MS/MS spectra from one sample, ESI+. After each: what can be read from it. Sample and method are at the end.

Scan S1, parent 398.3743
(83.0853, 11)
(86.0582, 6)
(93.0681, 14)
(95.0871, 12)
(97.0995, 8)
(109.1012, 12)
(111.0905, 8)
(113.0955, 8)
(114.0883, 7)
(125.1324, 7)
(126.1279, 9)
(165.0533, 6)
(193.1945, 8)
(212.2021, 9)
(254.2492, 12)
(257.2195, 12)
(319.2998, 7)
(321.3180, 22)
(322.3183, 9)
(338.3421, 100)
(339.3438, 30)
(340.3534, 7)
Candidate ion formulas, none certain: C23H48N3O2+, score 0.12. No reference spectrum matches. RT = 7.4 min

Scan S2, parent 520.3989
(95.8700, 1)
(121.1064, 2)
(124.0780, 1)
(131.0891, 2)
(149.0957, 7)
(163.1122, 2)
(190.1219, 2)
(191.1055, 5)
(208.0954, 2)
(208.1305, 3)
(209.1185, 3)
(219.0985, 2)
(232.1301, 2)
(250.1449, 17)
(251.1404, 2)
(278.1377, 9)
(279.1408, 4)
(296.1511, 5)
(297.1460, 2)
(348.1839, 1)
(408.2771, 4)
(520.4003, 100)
Best ion formula, uncertain: C31H54NO5+. This scan alone may not settle the call. (p = 0.80). RT = 7.5 min

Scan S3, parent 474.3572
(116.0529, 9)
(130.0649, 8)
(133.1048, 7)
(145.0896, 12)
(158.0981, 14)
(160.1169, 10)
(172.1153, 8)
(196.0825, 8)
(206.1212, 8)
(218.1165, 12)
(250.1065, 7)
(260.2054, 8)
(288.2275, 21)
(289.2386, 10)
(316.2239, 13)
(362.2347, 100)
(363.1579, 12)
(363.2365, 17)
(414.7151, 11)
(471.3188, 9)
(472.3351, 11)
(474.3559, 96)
Main product ions: 362.2347 C21H32NO4+, 289.2386 C16H33O4+, 250.1065 C13H16NO4+, 218.1165 C13H16NO2+, 130.0649 C9H8N+. Best ion formula, uncertain: C29H48NO4+. (p = 0.83). RT = 7.8 min

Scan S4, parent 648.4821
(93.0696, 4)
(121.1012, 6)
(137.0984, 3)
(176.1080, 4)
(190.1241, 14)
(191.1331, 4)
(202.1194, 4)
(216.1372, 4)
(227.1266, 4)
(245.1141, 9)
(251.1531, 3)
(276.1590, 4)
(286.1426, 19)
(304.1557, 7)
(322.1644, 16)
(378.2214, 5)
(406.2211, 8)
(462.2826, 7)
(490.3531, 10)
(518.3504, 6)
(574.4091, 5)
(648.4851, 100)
No confident formula. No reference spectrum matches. RT = 8.0 min

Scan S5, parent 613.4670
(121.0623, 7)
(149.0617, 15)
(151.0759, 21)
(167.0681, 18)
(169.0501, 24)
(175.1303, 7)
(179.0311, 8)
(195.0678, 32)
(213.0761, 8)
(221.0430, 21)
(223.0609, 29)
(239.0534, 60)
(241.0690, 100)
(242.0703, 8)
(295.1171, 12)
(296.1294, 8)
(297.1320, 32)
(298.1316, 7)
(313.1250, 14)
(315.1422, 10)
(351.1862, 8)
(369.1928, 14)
Assigned ions: 297.1320 C15H21O6+, 241.0690 C11H13O6+, 239.0534 C11H11O6+. C35H65O8+; most likely C35H64O8 as [M+H]+. No structure assigned. (p = 0.76). RT = 8.1 min

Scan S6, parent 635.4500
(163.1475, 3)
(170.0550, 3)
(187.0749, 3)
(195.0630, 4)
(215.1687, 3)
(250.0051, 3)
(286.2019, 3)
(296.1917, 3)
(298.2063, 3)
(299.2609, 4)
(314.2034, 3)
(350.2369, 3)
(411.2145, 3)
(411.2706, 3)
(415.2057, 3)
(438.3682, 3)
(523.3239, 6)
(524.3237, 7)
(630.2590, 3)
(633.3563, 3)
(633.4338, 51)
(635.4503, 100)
Best ion formula, uncertain: C35H64NaO8+. Another ion of the same compound would help confirm this. RT = 8.1 min

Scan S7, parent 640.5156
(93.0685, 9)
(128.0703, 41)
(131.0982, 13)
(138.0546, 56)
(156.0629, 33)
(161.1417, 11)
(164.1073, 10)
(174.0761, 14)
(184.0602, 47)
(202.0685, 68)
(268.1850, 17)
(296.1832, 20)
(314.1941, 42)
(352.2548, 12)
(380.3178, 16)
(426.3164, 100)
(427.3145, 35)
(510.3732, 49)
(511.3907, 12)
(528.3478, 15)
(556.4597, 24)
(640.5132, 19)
The ion is C37H70NO7+. This scan alone may not settle the call. Some main peaks are unassigned, so the spectrum may be mixed. RT = 8.1 min

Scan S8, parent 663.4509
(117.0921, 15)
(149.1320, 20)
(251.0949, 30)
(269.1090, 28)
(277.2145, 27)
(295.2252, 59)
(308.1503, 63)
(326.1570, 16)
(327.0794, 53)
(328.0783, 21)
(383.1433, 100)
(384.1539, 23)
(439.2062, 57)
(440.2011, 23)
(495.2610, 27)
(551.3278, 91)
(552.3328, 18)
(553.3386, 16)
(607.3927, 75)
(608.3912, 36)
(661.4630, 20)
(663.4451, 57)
No confident formula. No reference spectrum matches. RT = 8.1 min

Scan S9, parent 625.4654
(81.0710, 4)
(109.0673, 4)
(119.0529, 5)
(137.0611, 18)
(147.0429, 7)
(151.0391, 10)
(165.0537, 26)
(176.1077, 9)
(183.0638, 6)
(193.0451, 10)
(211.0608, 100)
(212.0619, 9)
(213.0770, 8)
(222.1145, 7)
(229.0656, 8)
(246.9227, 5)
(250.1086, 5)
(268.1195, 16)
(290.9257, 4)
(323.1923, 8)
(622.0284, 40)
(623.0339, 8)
C34H66NaO8+; most likely C34H66O8 as [M+Na]+. No structure assigned. Another ion of the same compound would help confirm this. (p = 0.74). RT = 8.3 min

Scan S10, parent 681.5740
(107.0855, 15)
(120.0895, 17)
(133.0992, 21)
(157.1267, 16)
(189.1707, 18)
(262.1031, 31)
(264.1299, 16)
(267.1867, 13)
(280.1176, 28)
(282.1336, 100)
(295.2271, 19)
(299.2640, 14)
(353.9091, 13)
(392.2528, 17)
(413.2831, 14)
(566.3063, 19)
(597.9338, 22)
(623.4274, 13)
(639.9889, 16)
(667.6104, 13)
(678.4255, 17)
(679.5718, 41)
No confident formula. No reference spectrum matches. RT = 8.4 min

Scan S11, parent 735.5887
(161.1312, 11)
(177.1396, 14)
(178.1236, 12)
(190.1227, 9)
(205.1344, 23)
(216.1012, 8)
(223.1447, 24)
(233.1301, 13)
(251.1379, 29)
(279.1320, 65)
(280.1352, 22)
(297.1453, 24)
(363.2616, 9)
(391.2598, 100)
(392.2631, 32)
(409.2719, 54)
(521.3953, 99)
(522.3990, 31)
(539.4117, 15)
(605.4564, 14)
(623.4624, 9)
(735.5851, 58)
Main product ions: 521.3953 C30H53N2O5+, 409.2719 C22H37N2O5+, 391.2598 C22H35N2O4+, 279.1320 C14H19N2O4+, 251.1379 C13H19N2O3+, 223.1447 C12H19N2O2+. C43H79N2O7+; most likely C43H78N2O7 as [M+H]+. No structure assigned. (p = 0.77). RT = 8.4 min

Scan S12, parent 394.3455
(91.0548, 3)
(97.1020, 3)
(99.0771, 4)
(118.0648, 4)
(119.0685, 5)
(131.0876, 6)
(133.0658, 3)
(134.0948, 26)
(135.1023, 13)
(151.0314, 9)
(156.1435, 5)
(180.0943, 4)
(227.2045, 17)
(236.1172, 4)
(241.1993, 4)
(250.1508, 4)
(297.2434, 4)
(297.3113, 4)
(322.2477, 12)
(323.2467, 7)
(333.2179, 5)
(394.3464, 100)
The ion is C28H44N+. This scan alone may not settle the call. RT = 8.5 min

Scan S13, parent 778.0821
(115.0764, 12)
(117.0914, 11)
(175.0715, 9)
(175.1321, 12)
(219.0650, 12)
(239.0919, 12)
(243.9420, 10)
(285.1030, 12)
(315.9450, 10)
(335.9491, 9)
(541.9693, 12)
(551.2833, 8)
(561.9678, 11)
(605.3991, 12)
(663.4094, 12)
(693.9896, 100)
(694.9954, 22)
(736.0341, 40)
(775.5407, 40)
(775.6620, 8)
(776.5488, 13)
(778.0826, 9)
Mass differences fit C3H6 to 736.0341. No confident formula. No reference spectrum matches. RT = 8.5 min

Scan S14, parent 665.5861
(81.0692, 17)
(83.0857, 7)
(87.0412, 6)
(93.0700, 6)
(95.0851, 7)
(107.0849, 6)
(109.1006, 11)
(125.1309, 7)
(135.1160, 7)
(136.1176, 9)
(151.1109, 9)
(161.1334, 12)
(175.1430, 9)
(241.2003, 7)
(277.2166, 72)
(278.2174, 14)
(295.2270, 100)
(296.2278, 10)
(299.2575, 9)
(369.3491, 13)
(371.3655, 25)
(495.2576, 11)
Main product ions: 371.3655 C27H47+, 369.3491 C27H45+, 295.2270 C18H31O3+, 277.2166 C18H29O2+, 161.1334 C12H17+, 81.0692 C6H9+. Best ion formula, uncertain: C45H77O3+. (p = 0.61). RT = 8.5 min

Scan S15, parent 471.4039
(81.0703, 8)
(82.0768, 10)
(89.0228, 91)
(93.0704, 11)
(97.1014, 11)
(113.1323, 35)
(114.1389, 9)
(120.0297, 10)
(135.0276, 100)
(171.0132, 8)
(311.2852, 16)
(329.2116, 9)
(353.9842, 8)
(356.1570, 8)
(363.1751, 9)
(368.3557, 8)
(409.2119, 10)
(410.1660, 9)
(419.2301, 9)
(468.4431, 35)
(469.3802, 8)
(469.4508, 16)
Main product ions: 135.0276 C4H7O5+, 89.0228 C3H5O3+. Best ion formula, uncertain: C28H55O5+. (p = 0.84). RT = 8.6 min

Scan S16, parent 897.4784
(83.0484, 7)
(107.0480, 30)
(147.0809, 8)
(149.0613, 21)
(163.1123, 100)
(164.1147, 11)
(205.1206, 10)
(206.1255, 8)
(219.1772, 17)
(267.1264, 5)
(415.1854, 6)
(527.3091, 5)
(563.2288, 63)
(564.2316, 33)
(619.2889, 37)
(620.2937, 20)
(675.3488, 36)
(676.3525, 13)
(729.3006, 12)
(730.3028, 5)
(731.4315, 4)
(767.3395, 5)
Peaks explained: 619.2889 C36H43O9+, 563.2288 C32H35O9+, 163.1123 C11H15O+. Best ion formula, uncertain: C53H69O12+. (p = 0.57). RT = 8.7 min.
Structure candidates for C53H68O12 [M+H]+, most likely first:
  CC(C)(C)c1cc(CCC(=O)OCC(COC(=O)CCc2ccc(O)cc2)(COC(=O)CCc2ccc(O)cc2)COC(=O)CCc2cc(C(C)(C)C)c(O)c(C(C)(C)C)c2)ccc1O (in silico), p=14%
  none of these, p=86%

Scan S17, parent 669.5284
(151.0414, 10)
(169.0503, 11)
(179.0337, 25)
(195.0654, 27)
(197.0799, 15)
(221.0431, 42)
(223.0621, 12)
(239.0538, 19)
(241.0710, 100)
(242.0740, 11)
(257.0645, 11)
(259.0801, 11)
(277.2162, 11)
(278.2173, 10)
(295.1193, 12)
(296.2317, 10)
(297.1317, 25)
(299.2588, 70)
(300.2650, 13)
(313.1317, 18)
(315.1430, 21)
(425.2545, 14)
Peaks explained: 299.2588 C18H35O3+, 241.0710 C11H13O6+, 221.0431 C11H9O5+, 195.0654 C10H11O4+. Best ion formula, uncertain: C39H73O8+. (p = 0.65). RT = 8.8 min

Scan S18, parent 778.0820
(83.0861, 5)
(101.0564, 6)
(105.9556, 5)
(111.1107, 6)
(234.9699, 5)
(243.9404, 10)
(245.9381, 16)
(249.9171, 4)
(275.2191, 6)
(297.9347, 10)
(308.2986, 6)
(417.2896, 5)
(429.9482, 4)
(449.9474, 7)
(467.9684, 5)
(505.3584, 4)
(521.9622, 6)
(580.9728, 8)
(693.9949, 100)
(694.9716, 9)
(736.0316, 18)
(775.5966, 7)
Mass differences fit C3H6 to 736.0316. No confident formula. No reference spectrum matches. RT = 9.1 min

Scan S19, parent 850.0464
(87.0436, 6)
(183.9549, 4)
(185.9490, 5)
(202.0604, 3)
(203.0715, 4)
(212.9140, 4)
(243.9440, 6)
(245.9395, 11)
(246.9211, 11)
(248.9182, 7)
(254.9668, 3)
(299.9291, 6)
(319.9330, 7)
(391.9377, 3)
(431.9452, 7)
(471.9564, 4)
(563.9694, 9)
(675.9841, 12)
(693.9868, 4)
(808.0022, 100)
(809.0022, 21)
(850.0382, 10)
Mass differences fit C3H6 to 808.0022. No confident formula. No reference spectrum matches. RT = 10.0 min

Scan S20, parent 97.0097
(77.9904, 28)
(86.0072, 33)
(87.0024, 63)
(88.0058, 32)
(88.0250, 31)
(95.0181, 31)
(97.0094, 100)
Best ion formula, uncertain: C2H3F2O2+. The call may need more than this one scan. RT = 10.2 min

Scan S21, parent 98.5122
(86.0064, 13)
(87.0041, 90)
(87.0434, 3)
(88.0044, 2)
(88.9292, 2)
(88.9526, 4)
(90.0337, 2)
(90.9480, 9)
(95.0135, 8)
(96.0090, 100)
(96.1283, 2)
No confident formula. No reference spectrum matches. RT = 11.2 min

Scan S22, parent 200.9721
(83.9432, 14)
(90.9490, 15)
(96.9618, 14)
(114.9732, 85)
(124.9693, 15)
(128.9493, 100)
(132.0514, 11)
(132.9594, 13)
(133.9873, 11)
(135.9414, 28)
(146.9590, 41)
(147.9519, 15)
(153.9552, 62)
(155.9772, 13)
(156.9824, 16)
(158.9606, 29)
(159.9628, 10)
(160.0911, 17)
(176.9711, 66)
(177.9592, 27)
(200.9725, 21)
Likely inorganic or metal-containing ion. (p = 0.80). RT = 11.4 min

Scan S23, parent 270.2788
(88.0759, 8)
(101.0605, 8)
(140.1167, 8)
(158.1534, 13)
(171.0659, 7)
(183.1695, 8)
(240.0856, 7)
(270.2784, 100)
Main product ions: 158.1534 C9H20NO+, 88.0759 C4H10NO+. Best ion formula, uncertain: C17H36NO+. RT = 12.0 min

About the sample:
Instrument: maXis
Method: RP C18 LC-MS/MS positive, maXis qTOF
Run type: blank
Dataset: AMG 500 antibiotics 09222016
Repository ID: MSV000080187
